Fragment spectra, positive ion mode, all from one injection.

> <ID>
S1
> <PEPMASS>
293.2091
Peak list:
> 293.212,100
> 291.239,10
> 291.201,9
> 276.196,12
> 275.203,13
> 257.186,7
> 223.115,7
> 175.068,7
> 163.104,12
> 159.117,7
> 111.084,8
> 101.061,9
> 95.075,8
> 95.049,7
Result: Best ion formula, uncertain: C18H29O3+. RT = 216 s

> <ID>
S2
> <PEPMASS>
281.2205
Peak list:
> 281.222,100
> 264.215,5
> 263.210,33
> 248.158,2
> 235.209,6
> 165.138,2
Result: Best ion formula, uncertain: C16H29N2O2+. A better scan would help confirm this. (p = 0.80). RT = 218 s.
Annotated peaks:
  m/z 281.222 precursor
  m/z 263.210 C16H27N2O+ (loss of H2O)
  m/z 165.138 C10H17N2+

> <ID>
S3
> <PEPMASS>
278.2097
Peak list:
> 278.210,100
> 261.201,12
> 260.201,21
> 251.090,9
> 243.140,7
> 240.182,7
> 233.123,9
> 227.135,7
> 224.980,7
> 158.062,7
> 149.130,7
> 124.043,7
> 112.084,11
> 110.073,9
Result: Best ion formula, uncertain: C17H28NO2+. RT = 219 s

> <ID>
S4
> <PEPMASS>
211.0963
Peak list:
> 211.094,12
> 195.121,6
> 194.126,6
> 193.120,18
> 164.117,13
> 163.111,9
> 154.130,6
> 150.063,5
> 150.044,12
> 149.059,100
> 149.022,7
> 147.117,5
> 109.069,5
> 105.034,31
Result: Likely formula C11H14O4 ([M+H]+, ion C11H15O4+). (p = 0.81). RT = 220 s.
Possible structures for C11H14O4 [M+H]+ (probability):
  15% 2-(2-Hydroxyethoxy)ethyl benzoate, O=C(OCCOCCO)c1ccccc1
  85% other
Annotated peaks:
  m/z 211.094 precursor
  m/z 149.059 C9H9O2+ (loss of C2H6O2)
  m/z 149.022 C8H5O3+ (loss of C3H10O)
  m/z 105.034 C7H5O+

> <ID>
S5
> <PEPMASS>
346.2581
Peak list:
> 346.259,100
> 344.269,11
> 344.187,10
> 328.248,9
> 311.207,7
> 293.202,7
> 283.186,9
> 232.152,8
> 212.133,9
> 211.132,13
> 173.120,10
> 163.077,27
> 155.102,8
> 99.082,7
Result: Best ion formula, uncertain: C18H36NO5+. A better scan would help confirm this. RT = 220 s

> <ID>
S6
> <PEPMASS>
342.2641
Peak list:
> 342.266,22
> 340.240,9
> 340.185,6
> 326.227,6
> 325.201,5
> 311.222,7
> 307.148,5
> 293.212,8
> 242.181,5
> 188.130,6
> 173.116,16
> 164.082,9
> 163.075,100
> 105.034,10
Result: Best ion formula, uncertain: C19H36NO4+. (p = 0.50). RT = 221 s.
Annotated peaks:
  m/z 342.266 precursor
  m/z 311.222 C18H31O4+ (loss of CH5N)
  m/z 293.212 C18H29O3+ (loss of CH7NO)
  m/z 188.130 C9H18NO3+
  m/z 173.116 C9H17O3+
  m/z 163.075 C10H11O2+
  m/z 105.034 C7H5O+

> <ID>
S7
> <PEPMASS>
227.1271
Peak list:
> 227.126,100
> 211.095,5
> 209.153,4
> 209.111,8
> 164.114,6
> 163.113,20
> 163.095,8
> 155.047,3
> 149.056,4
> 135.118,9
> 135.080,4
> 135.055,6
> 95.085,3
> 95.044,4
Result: Best ion formula, uncertain: C12H19O4+. RT = 222 s

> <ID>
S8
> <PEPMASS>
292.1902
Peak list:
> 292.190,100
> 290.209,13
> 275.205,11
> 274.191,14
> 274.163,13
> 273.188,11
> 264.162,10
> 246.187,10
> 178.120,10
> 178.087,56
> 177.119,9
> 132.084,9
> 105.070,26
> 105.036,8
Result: Best ion formula, uncertain: C17H26NO3+. RT = 222 s

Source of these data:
Source: Homo sapiens
MS platform: maXis
Study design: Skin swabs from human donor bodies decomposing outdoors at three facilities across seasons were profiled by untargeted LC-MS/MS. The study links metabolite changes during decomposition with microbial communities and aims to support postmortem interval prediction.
Extract: 80% methanol
Material: skin swab
Treatment: decomposition of donor body outdoors
Clinical group: deceased
Method: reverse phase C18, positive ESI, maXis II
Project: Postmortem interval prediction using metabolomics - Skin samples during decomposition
